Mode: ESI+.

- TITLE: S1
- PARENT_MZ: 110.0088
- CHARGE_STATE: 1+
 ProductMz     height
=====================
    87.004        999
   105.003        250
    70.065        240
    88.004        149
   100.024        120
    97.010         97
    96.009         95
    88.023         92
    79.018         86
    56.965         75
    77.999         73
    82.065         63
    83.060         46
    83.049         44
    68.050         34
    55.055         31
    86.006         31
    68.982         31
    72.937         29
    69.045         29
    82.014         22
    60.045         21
Reads as magnesium adduct ion (MgC3H4NO2+). Eluted at 245 s.

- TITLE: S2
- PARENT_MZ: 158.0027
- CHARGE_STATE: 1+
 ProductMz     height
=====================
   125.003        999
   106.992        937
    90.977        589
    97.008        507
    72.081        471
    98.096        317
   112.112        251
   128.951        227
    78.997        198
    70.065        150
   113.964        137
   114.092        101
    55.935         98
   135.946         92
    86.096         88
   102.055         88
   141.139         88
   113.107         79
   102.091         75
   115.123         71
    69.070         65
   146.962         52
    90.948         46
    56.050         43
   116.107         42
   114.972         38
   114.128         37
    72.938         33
No confident formula. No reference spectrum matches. Eluted at 241 s.

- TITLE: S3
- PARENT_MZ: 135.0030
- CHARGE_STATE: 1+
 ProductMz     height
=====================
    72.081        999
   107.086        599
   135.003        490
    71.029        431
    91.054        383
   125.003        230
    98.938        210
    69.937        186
No confident formula. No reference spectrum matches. Eluted at 248 s.

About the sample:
Organism or sample type: Enterococcus faecium
MS platform: Q Exactive
Preparation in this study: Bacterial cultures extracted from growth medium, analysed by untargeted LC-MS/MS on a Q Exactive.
Material: bacterial culture
Treatment: no bile acids (control)
Time: 72 h
Strain: G000174395 | Enterococcus faecium TX1330
Title: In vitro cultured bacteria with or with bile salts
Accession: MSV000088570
